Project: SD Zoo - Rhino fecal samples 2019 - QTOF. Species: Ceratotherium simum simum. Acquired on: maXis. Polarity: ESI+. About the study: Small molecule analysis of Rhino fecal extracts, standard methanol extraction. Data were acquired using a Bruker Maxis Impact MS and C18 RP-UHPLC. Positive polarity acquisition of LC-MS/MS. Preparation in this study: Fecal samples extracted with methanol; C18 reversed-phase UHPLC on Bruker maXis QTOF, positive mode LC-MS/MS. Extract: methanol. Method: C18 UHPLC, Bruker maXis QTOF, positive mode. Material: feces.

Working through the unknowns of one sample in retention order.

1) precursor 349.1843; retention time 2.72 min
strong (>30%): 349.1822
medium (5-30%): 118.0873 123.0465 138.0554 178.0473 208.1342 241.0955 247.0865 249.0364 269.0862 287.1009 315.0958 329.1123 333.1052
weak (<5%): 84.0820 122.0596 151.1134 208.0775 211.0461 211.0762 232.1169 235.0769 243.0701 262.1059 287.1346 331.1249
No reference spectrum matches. No confident formula. Low-mass fragments fit 118.0873 C5H12NO2+, 84.0820 C5H10N+.

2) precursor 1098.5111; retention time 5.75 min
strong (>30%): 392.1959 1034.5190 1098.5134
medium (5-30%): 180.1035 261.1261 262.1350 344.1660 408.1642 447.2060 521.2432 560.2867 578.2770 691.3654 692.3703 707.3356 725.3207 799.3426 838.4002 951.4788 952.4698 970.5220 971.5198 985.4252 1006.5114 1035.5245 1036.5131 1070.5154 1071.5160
[M+H]+ of C56H75N9O10S2; a weak lead is CCC(C)C1NC(=O)C(Cc2c[nH]c3ccccc23)NC(=O)C(Cc2ccccc2)NC(=O)C(Cc2ccccc2)NC(=O)C2CCCN2C(=O)C(CC[S+](C)[O-])NC(=O)C(CC(C)C)NC(=O)C(CC[S+](C)[O-])NC1=O or something close to it.
Chance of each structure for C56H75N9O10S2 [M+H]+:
0.41 CCC(C)C1NC(=O)C(Cc2c[nH]c3ccccc23)NC(=O)C(Cc2ccccc2)NC(=O)C(Cc2ccccc2)NC(=O)C2CCCN2C(=O)C(CC[S+](C)[O-])NC(=O)C(CC(C)C)NC(=O)C(CC[S+](C)[O-])NC1=O
0.21 Cyclolinopeptide G, CCC(C)C1NC(=O)C(Cc2c[nH]c3ccccc23)NC(=O)C(Cc2ccccc2)NC(=O)C(Cc2ccccc2)NC(=O)C2CCCN2C(=O)C(CC[S+](C)[O-])NC(=O)C(C(C)CC)NC(=O)C(CC[S+](C)[O-])NC1=O
0.38 none of these
Peak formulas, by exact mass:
1036.5131 C55H74N9O7S2+ (CH2O3 lost)
1098.5134 C56H76N9O10S2+ (precursor)

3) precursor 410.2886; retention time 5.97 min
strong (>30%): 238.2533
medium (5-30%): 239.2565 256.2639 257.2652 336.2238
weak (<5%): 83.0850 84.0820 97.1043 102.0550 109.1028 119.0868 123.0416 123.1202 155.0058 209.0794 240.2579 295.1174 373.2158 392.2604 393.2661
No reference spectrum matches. Candidate ion formulas, none certain: C23H40NO5+ (score 0.46, explains 51%).

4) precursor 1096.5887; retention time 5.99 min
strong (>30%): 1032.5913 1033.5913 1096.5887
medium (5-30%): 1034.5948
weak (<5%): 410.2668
[M+Na]+ of C56H83N9O10S; a weak lead is CCC(C)C1N=C(O)C(CC(C)C)N=C(O)C(CC[S+](C)[O-])N=C(O)C(C(C)CC)N=C(O)C(C(C)C)N=C(O)C(Cc2ccccc2)N=C(O)C(Cc2ccccc2)N=C(O)C2CCCN2C(=O)C2CCCN2C1=O or something close to it.

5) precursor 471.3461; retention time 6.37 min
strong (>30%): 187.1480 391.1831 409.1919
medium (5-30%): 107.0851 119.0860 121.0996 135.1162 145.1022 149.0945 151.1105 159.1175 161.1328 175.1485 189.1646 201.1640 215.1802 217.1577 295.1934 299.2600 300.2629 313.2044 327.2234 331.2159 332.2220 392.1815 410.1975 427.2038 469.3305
Ion formula C30H47O4+; adduct and structure open. Much of the strong signal is not assigned to this ion.

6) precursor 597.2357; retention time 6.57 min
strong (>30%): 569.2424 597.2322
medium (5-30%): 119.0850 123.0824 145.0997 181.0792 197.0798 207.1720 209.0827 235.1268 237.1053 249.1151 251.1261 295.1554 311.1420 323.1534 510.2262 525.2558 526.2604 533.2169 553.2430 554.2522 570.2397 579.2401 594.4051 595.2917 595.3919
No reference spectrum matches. No confident formula. Neutral losses: CO to 569.2424, CO2 to 553.2430, CH2O2 + H2O to 533.2169.

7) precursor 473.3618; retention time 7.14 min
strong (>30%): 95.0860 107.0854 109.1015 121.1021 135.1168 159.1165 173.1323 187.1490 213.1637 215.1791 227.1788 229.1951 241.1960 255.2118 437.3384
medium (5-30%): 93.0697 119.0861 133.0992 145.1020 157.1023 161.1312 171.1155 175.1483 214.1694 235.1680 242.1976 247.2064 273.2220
Ion C30H49O4+, likely [M+H]+ of C30H48O4; structure open.
Peak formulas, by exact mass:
93.0697 C7H9+
95.0860 C7H11+
107.0854 C8H11+
109.1015 C8H13+
119.0861 C9H11+
121.1021 C9H13+
135.1168 C10H15+
145.1020 C11H13+
157.1023 C12H13+
159.1165 C12H15+
173.1323 C13H17+
175.1483 C13H19+
187.1490 C14H19+
213.1637 C16H21+
215.1791 C16H23+
227.1788 C17H23+
229.1951 C17H25+
235.1680 C15H23O2+
241.1960 C18H25+
247.2064 C17H27O+
255.2118 C19H27+
273.2220 C19H29O+
437.3384 C30H45O2+ (2 H2O lost)

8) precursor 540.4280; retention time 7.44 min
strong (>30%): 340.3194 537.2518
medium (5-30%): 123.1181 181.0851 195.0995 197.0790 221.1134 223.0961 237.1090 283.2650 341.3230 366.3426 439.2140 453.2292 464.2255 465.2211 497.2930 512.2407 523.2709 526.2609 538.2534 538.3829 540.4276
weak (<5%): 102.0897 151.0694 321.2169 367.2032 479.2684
Best ion formula, uncertain: C31H58NO6+. This scan alone may not settle the call.
Peak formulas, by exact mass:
123.1181 C9H15+
181.0851 C10H13O3+
223.0961 C12H15O4+
283.2650 C18H35O2+
340.3194 C21H42NO2+
540.4276 C31H58NO6+ (precursor)

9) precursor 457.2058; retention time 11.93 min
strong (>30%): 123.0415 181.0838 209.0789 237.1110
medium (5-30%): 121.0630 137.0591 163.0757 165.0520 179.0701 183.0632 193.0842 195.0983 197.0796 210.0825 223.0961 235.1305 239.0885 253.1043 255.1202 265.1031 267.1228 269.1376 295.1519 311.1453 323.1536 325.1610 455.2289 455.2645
Ion C20H34NaO10+, likely [M+Na]+ of C20H34O10; structure open. This scan alone may not settle the call.
Peak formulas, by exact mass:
121.0630 C6H10NaO+
123.0415 C5H8NaO2+
137.0591 C8H9O2+
163.0757 C10H11O2+
165.0520 C7H10NaO3+
179.0701 C10H11O3+
181.0838 C8H14NaO3+
183.0632 C7H12NaO4+
193.0842 C9H14NaO3+
195.0983 C9H16NaO3+
209.0789 C9H14NaO4+
235.1305 C12H20NaO3+
239.0885 C10H16NaO5+
253.1043 C11H18NaO5+
255.1202 C11H20NaO5+
265.1031 C12H18NaO5+
267.1228 C14H19O5+
295.1519 C14H24NaO5+
311.1453 C14H24NaO6+
325.1610 C15H26NaO6+
